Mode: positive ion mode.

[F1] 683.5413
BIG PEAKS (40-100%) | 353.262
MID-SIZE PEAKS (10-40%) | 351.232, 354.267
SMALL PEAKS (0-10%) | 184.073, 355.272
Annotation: Ion formula C38H76NaO8+; adduct and structure open. Much of the strong signal is not assigned to this ion. Retention time: 428 s.

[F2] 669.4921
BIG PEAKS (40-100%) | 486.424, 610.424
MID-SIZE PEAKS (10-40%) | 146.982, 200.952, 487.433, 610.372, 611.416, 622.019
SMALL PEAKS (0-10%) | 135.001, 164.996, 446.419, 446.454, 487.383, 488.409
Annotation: Likely the lipid SM 30:1;O2 (C35H71N2O6P, [M+Na]+). This scan alone may not settle the call. Confidence 0.71. Retention time: 443 s.
Fragment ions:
  611.416: C31H61N2NaO6P+ (C4H10 lost)
  610.424: C32H62NNaO6P+ (C3H9N lost)
  164.996: C4H6O5P+
  146.982: C2H5NaO4P+

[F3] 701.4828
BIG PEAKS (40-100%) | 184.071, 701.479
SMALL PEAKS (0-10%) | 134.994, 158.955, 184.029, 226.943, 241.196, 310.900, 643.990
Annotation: Ion formula probably C37H70N2O8P+. Retention time: 455 s.
Fragment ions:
  701.479: C37H70N2O8P+ (precursor)
  241.196: C18H25+

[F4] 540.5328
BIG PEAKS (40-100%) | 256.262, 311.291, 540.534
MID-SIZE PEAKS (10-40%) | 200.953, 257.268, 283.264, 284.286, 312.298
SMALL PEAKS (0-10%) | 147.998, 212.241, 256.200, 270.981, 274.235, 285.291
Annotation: Ion formula probably C34H70NO3+. This scan alone may not settle the call. Retention time: 474 s.

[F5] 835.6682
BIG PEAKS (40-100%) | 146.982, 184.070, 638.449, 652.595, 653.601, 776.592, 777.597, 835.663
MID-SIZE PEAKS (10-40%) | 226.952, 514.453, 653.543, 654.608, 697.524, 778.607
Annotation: Likely the lipid SM 42:2;O2 (C47H93N2O6P, [M+Na]+). Confidence 0.76. Retention time: 477 s.
Fragment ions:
  835.663: C47H93N2NaO6P+ (precursor)
  778.607: C44H86NNaO6P+ (C3H7N lost)
  776.592: C44H84NNaO6P+ (C3H9N lost)
  638.449: C34H66NNaO6P+
  146.982: C2H5NaO4P+

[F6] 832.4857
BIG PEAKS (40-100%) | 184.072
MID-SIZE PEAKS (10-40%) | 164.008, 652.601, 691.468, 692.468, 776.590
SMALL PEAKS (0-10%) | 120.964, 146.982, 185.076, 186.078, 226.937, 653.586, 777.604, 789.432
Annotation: Ion formula probably C47H72NNaO8P+. This ion alone may not settle the call. Confidence 0.88. Retention time: 492 s.
Fragment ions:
  691.468: C45H64NaO4+
  164.008: C2H8NNaO4P+
  146.982: C2H5NaO4P+

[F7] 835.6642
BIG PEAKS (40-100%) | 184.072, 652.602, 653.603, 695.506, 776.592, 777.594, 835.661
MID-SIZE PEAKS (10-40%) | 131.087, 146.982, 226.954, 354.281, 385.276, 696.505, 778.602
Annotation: Likely the lipid SM 42:2;O2 (C47H93N2O6P, [M+Na]+). Confidence 0.76. Retention time: 503 s.
Fragment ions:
  835.661: C47H93N2NaO6P+ (precursor)
  778.602: C44H86NNaO6P+ (C3H7N lost)
  776.592: C44H84NNaO6P+ (C3H9N lost)
  695.506: C37H73N2NaO6P+
  354.281: C24H36NO+
  146.982: C2H5NaO4P+

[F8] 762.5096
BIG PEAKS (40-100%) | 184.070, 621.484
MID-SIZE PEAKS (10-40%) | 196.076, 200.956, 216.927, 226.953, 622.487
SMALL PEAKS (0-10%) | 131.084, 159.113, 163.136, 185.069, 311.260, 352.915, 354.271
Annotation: Ion formula C43H73NO8P+; adduct and structure open. This scan alone may not settle the call. Retention time: 508 s.

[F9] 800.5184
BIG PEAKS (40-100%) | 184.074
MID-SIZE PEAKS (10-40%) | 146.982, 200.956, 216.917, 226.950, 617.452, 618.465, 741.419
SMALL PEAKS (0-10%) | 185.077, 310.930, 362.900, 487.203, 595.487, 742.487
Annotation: Ion formula probably C46H75NO8P+. Confidence 0.76. Retention time: 521 s.
Fragment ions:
  184.074: C5H15NO4P+

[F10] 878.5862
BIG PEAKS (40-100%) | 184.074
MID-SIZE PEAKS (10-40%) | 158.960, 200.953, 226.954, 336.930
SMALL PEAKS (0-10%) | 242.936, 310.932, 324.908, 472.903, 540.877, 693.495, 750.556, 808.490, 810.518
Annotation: Tentatively the lipid PS 43:6 (C49H84NO10P, [M+H]+). Confidence 0.59. Retention time: 524 s.

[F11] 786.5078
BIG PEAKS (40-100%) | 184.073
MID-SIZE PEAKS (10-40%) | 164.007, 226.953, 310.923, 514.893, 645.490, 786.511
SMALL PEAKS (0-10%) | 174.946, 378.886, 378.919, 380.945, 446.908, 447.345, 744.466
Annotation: Ion formula probably C45H73NO8P+. Confidence 0.56. Retention time: 531 s.
Fragment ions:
  786.511: C45H73NO8P+ (precursor)
  645.490: C43H65O4+
  447.345: C28H47O4+
  184.073: C5H15NO4P+

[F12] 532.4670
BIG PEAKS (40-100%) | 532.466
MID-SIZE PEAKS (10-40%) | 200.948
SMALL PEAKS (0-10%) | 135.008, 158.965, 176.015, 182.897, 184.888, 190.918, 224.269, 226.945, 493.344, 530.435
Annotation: Ion formula C32H63NNaO3+; adduct and structure open. This ion alone may not settle the call. Retention time: 536 s.

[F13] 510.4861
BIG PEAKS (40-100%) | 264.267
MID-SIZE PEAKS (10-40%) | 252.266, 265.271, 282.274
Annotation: C32H64NO3+; most likely C32H63NO3 as [M+H]+. No structure assigned. This scan alone may not settle the call. Confidence 0.80. Retention time: 536 s.
Fragment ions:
  264.267: C18H34N+

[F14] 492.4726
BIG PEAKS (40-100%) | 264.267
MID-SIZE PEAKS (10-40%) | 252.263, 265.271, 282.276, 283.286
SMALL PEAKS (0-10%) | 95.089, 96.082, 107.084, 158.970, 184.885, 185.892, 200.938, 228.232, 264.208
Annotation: Ion formula probably C32H62NO2+. This ion alone may not settle the call. Confidence 0.79. Retention time: 537 s.
Fragment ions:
  264.267: C18H34N+
  228.232: C14H30NO+
  96.082: C6H10N+

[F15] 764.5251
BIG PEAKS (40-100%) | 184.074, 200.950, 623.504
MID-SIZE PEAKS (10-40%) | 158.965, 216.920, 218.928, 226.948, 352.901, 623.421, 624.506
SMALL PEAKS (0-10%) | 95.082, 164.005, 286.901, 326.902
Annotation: Ion formula probably C43H75NO8P+. Retention time: 546 s.

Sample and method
Source given for the study: animalia
Instrument: maXis
Preparation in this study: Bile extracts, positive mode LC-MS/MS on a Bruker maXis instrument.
Method: positive mode LC-MS/MS, maXis
Material: bile
Dataset: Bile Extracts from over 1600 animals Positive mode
Tags: Bile Acids, Animals, Bile Salts
